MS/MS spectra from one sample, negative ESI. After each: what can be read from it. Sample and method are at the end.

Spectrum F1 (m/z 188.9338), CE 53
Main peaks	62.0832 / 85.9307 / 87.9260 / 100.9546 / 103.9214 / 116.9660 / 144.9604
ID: Likely inorganic or metal-containing ion. Estimated probability 0.80. The spectrum may be mixed. Retention time: 23.0 min.

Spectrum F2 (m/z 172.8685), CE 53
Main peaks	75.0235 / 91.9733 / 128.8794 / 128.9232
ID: Likely inorganic or metal-containing ion. Estimated probability 0.65. Retention time: 23.1 min.

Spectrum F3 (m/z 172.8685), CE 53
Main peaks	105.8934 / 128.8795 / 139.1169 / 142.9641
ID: Likely inorganic or metal-containing ion. Estimated probability 0.65. Retention time: 22.7 min.

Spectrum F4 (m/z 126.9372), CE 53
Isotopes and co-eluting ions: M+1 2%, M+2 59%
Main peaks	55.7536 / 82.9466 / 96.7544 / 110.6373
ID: Likely inorganic or metal-containing ion. This scan alone may not settle the call. Estimated probability 0.78. Retention time: 23.1 min.

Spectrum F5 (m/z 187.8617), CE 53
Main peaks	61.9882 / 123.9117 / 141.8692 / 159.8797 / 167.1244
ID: Likely inorganic or metal-containing ion. Estimated probability 0.65. Retention time: 23.0 min.

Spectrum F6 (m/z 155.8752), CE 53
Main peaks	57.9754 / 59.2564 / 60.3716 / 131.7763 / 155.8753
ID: Likely inorganic or metal-containing ion. This scan alone may not settle the call. Estimated probability 0.78. Retention time: 22.6 min.

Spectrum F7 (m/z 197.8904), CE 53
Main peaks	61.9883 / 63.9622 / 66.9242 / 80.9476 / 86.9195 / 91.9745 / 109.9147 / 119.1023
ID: Likely inorganic or metal-containing ion. Estimated probability 0.65. Retention time: 22.8 min.

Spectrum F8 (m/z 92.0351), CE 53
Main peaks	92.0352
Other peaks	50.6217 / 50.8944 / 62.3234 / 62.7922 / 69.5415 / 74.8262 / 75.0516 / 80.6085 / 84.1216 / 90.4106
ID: Best ion formula, uncertain: C2H6NO3-. This scan alone may not settle the call. Retention time: 22.6 min.

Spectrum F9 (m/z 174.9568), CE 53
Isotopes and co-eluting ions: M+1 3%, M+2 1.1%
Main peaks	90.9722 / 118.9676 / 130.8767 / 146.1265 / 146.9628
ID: Likely calcium adduct ion: CaC3H3O6-. Estimated probability 0.89. Retention time: 22.9 min.

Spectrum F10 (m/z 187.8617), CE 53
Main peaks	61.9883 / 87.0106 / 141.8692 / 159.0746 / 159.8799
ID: Likely inorganic or metal-containing ion. This scan alone may not settle the call. Estimated probability 0.78. Retention time: 22.6 min.

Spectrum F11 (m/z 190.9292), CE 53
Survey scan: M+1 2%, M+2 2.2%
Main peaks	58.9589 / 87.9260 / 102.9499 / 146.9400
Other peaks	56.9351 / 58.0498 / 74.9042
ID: Likely inorganic or metal-containing ion. Estimated probability 0.80. Retention time: 23.2 min.

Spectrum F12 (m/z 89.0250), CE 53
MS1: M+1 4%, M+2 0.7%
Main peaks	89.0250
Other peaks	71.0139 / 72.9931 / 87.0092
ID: C3H5O3-; most likely C3H6O3 as [M-H]-. No structure assigned. Estimated probability 0.84. Retention time: 22.9 min.
Peak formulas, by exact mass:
89.0250 precursor
72.9931 C2HO3-
71.0139 C3H3O2-
Candidates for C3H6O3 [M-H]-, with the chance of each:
Lactic acid, CC(O)C(=O)O, p=17%
1,1-dihydroxypropan-2-one, CC(=O)C(O)O, p=8%
Dihydroxyacetone, O=C(CO)CO, p=6%
prop-2-ene-1,1,2-triol, C=C(O)C(O)O, p=5%
3,3-dihydroxypropanal, O=CCC(O)O, p=4%
other, p=60%

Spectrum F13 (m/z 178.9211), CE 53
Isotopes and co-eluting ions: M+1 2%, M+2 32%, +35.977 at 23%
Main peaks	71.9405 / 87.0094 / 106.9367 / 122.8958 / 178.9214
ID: Likely inorganic or metal-containing ion. Estimated probability 0.80. Retention time: 22.9 min.

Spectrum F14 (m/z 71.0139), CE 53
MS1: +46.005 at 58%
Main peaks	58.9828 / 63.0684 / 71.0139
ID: Best ion formula, uncertain: C3H3O2-. Another ion of the same compound would help confirm this. Retention time: 23.0 min.

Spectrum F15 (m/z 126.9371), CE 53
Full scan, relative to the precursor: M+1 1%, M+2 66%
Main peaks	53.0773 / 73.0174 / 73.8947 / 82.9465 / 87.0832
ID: Likely inorganic or metal-containing ion. This scan alone may not settle the call. Estimated probability 0.78. Retention time: 22.7 min.

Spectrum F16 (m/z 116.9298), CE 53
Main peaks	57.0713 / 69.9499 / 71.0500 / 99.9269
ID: Likely inorganic or metal-containing ion. This scan alone may not settle the call. Estimated probability 0.78. The spectrum may be mixed. Retention time: 23.0 min.

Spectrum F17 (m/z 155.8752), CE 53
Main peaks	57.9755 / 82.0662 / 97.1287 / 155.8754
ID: Likely inorganic or metal-containing ion. This scan alone may not settle the call. Estimated probability 0.78. Retention time: 23.0 min.

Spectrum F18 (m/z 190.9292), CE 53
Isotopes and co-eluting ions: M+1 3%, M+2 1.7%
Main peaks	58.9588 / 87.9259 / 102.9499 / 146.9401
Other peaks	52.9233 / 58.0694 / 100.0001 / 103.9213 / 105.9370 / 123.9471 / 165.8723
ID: Likely inorganic or metal-containing ion. Estimated probability 0.80. Retention time: 22.8 min.

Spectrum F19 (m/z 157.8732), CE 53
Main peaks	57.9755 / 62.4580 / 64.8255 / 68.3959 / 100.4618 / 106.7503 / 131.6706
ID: Likely inorganic or metal-containing ion. This scan alone may not settle the call. Estimated probability 0.78. Retention time: 22.6 min.

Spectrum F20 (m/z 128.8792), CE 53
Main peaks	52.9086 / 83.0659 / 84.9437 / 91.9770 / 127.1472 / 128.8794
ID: Likely inorganic or metal-containing ion. Estimated probability 0.65. The spectrum may be mixed. Retention time: 22.7 min.

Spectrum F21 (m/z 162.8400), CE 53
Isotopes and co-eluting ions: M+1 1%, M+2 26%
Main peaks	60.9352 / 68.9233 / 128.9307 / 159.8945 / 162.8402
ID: Likely inorganic or metal-containing ion. Estimated probability 0.65. Retention time: 22.9 min.

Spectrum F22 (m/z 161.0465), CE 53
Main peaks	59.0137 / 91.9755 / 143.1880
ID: Best ion formula, uncertain: C7H5N4O-. This scan alone may not settle the call. The spectrum may be mixed. Retention time: 22.9 min.

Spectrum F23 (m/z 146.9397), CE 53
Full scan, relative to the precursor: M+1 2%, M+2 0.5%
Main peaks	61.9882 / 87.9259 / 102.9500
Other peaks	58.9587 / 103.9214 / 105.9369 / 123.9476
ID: Likely inorganic or metal-containing ion. Estimated probability 0.80. Retention time: 22.8 min.

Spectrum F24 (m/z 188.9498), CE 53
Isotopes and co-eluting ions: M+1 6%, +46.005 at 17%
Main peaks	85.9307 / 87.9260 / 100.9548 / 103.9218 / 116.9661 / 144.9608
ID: Likely inorganic or metal-containing ion. Estimated probability 0.80. Retention time: 23.0 min.

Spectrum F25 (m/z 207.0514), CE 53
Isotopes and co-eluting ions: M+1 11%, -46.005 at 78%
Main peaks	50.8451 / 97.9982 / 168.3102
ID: Best ion formula, uncertain: C8H7N4O3-. Another ion of the same compound would help confirm this. Much of the strong signal is not assigned to this ion. Retention time: 22.9 min.

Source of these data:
Organism: Rattus norvegicus
MS platform: Thermo Q Exactive Orbitrap
Preparation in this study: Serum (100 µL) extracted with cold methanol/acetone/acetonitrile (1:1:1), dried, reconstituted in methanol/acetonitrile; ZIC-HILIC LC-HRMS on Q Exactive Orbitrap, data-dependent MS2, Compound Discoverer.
Run details: treatment: fluoxetine; time: 3 weeks treatment; health: control (group housed); material: serum; dose: 15 mg/kg/day
Dataset: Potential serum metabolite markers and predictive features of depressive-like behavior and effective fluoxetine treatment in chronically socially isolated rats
